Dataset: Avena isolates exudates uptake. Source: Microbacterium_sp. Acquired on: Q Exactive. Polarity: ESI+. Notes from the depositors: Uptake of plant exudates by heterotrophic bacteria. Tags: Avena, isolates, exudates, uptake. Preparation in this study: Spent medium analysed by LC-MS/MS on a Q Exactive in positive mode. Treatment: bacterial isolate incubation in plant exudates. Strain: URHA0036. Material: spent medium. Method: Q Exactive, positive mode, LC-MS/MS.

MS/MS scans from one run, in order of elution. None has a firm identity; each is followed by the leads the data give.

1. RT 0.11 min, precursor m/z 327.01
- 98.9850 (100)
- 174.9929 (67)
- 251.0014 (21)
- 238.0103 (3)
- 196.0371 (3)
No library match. Formula: undetermined.

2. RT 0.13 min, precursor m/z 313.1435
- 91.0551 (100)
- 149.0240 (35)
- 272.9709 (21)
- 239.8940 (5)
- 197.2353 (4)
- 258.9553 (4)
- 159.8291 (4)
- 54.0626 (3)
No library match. Formula: undetermined. Fragments with one fitting formula: 91.0551 C7H7+.

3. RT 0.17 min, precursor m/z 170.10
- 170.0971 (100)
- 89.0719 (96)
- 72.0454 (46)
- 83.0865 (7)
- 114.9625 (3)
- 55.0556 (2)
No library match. Formula: undetermined. Fragments with one fitting formula: 83.0865 C6H11+.

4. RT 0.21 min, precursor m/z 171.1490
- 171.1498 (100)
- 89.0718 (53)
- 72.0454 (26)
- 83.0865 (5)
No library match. Formula: undetermined. Fragments with one fitting formula: 89.0718 C3H9N2O+, 83.0865 C6H11+, 72.0454 C3H6NO+.

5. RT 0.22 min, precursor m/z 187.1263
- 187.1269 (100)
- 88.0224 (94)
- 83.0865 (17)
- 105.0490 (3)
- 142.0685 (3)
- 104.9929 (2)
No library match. Formula: undetermined. Fragments with one fitting formula: 83.0865 C6H11+.

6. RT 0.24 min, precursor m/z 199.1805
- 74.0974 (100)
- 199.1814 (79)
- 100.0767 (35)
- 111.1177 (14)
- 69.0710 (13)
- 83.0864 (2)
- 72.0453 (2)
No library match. Formula: undetermined. Fragments with one fitting formula: 111.1177 C8H15+, 100.0767 C5H10NO+, 74.0974 C4H12N+.

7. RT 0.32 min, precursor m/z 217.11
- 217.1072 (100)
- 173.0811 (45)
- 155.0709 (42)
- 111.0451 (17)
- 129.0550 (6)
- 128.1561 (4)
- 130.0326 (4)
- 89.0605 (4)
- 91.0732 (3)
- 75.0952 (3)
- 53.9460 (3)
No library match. Formula: undetermined. Fragments with one fitting formula: 111.0451 C6H7O2+.

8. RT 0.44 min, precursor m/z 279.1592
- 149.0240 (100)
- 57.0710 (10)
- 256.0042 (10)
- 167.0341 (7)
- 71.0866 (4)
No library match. Formula: undetermined.

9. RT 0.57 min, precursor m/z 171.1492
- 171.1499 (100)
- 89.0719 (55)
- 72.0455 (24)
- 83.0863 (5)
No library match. Formula: undetermined. Fragments with one fitting formula: 89.0719 C3H9N2O+, 83.0863 C6H11+.

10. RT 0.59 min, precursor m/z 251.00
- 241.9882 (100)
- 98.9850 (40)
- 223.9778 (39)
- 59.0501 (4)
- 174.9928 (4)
Likely inorganic or metal-containing ion.

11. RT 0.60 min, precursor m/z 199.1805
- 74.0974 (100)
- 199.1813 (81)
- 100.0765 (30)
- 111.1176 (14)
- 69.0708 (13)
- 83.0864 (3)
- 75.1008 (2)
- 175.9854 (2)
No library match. Formula: undetermined. Fragments with one fitting formula: 111.1176 C8H15+, 100.0765 C5H10NO+, 74.0974 C4H12N+, 69.0708 C5H9+.

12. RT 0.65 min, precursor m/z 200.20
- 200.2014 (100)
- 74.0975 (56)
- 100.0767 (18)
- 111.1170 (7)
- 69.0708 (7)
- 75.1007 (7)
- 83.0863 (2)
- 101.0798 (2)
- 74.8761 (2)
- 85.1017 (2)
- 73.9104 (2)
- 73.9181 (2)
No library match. Formula: undetermined. Fragments with one fitting formula: 111.1170 C8H15+, 100.0767 C5H10NO+, 74.0975 C4H12N+, 69.0708 C5H9+.

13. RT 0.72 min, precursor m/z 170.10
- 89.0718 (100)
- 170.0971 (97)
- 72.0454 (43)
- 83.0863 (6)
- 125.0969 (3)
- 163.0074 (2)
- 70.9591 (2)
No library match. Formula: undetermined. Fragments with one fitting formula: 83.0863 C6H11+.

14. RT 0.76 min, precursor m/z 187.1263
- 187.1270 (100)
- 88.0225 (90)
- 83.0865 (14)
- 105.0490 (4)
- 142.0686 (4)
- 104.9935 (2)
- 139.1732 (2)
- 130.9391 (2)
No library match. Formula: undetermined. Fragments with one fitting formula: 83.0865 C6H11+.

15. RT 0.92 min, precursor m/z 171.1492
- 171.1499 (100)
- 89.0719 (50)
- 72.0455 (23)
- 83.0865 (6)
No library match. Formula: undetermined. Fragments with one fitting formula: 89.0719 C3H9N2O+, 83.0865 C6H11+.

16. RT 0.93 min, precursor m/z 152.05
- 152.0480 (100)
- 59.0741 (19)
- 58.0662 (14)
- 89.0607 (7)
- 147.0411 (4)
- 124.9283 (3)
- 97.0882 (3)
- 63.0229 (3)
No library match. Formula: undetermined. Fragments with one fitting formula: 89.0607 C4H9O2+.

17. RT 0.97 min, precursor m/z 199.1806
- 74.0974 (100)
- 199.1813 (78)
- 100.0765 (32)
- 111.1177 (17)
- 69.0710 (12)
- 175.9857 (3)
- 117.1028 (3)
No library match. Formula: undetermined. Fragments with one fitting formula: 111.1177 C8H15+, 100.0765 C5H10NO+, 74.0974 C4H12N+.

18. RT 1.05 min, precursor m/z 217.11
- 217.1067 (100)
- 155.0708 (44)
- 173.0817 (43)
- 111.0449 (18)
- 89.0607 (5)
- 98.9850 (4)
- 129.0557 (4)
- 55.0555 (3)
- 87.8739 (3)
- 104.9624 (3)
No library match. Formula: undetermined. Fragments with one fitting formula: 129.0557 C6H9O3+, 89.0607 C4H9O2+.

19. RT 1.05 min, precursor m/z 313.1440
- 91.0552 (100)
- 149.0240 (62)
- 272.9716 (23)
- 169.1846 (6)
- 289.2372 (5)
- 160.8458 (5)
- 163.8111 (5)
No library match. Formula: undetermined. Fragments with one fitting formula: 91.0552 C7H7+.

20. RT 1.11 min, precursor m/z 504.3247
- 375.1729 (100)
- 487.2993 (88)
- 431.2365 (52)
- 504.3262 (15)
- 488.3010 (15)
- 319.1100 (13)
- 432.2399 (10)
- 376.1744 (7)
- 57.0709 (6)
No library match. Formula: undetermined.

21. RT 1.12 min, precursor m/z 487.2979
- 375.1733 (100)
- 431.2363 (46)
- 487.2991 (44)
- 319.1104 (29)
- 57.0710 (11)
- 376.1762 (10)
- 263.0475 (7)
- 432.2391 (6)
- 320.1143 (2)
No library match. Formula: undetermined.

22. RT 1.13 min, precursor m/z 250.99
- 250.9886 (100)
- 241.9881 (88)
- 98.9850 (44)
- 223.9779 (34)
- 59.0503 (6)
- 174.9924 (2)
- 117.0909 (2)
Likely inorganic or metal-containing ion.

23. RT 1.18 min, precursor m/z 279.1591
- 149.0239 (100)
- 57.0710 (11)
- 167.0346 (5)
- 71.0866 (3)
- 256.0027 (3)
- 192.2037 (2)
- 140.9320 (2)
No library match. Formula: undetermined.

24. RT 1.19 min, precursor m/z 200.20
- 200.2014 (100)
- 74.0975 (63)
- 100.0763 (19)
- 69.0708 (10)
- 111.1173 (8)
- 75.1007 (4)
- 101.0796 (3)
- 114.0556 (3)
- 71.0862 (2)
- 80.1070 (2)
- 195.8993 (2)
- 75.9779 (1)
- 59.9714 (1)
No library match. Formula: undetermined. Fragments with one fitting formula: 111.1173 C8H15+, 100.0763 C5H10NO+, 74.0975 C4H12N+, 69.0708 C5H9+.

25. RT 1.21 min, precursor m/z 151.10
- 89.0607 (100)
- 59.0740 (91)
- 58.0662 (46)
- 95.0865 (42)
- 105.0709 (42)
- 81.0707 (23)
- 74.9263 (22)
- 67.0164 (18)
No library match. Formula: undetermined. Fragments with one fitting formula: 105.0709 C8H9+, 95.0865 C7H11+, 81.0707 C6H9+.

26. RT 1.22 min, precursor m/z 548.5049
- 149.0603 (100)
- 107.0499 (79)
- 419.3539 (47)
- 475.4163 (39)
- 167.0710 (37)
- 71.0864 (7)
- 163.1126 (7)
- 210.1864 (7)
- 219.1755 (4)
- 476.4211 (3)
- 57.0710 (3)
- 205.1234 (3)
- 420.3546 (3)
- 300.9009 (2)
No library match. Formula: undetermined. Fragments with one fitting formula: 163.1126 C11H15O+, 107.0499 C7H7O+, 71.0864 C5H11+.

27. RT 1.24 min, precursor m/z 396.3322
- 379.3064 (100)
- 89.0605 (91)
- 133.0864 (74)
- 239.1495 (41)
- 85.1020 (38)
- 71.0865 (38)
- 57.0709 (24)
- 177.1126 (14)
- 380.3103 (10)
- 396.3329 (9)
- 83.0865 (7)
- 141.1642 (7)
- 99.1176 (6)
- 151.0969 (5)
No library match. Formula: undetermined. Fragments with one fitting formula: 141.1642 C10H21+, 133.0864 C6H13O3+, 99.1176 C7H15+, 89.0605 C4H9O2+, 85.1020 C6H13+, 83.0865 C6H11+, 71.0865 C5H11+.

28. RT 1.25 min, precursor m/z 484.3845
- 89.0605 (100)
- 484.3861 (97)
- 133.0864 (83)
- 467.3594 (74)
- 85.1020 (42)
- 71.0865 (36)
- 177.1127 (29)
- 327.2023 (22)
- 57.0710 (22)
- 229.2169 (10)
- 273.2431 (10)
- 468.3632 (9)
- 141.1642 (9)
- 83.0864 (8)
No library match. Formula: undetermined. Fragments with one fitting formula: 141.1642 C10H21+, 133.0864 C6H13O3+, 89.0605 C4H9O2+, 85.1020 C6H13+, 83.0864 C6H11+, 71.0865 C5H11+.

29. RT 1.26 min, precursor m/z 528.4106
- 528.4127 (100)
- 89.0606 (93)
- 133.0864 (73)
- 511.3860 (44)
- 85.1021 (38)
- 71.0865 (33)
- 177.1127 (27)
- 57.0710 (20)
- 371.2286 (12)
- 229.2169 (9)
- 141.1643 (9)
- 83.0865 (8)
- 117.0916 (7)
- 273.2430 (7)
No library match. Formula: undetermined. Fragments with one fitting formula: 141.1643 C10H21+, 133.0864 C6H13O3+, 117.0916 C6H13O2+, 89.0606 C4H9O2+, 85.1021 C6H13+, 83.0865 C6H11+, 71.0865 C5H11+.
